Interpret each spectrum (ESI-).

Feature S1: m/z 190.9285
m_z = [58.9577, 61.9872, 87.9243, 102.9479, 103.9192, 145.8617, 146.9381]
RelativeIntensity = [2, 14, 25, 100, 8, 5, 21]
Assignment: Likely inorganic or metal-containing ion. Retention 1068 s. Energy setting: 30.

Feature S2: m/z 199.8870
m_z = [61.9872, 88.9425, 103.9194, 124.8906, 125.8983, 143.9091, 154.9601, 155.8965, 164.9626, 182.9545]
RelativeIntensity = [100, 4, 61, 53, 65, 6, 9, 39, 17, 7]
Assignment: Likely inorganic or metal-containing ion. The spectrum may be mixed. Retention 1068 s. Energy setting: 30.

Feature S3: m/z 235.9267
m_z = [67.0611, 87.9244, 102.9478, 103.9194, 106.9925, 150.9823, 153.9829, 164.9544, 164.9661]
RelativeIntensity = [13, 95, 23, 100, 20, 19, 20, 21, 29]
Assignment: Likely inorganic or metal-containing ion. Retention 1069 s. Energy setting: 30.

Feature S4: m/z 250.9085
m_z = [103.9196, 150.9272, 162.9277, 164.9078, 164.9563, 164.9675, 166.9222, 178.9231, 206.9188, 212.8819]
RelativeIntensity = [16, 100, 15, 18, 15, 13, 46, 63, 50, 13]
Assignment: Likely inorganic or metal-containing ion. Retention 1069 s. Energy setting: 30.

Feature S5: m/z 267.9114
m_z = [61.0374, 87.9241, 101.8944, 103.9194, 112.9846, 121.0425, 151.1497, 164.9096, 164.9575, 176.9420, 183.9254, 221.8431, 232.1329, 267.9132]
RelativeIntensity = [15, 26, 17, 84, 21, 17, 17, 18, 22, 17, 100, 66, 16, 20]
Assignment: Likely inorganic or metal-containing ion. Retention 1069 s. Energy setting: 30.

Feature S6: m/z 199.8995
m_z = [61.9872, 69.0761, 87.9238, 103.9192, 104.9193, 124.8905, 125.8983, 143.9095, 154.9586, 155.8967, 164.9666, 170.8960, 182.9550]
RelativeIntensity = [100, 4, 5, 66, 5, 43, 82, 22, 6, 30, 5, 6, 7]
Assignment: Likely inorganic or metal-containing ion. The spectrum may be mixed. Retention 1069 s. Energy setting: 30.

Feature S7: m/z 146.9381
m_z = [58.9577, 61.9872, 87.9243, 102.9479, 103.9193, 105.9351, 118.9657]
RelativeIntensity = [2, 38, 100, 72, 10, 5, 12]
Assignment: Likely inorganic or metal-containing ion. Retention 1070 s. Energy setting: 30.

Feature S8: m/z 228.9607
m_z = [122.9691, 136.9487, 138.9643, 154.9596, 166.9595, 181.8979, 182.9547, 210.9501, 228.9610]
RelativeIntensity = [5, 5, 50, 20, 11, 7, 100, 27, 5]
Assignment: Likely inorganic or metal-containing ion. Retention 1070 s. Energy setting: 30.

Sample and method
Sample origin: Homo sapiens
MS platform: Thermo Q Exactive Orbitrap
Preparation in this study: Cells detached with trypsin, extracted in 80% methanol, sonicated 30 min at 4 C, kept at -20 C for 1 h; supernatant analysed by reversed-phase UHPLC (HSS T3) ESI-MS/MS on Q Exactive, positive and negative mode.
Time: 24 h
Method: negative mode, reversed phase
Material: cultured cells
Strain: T24 bladder cancer cell line
Treatment: normoxia (control)
Study: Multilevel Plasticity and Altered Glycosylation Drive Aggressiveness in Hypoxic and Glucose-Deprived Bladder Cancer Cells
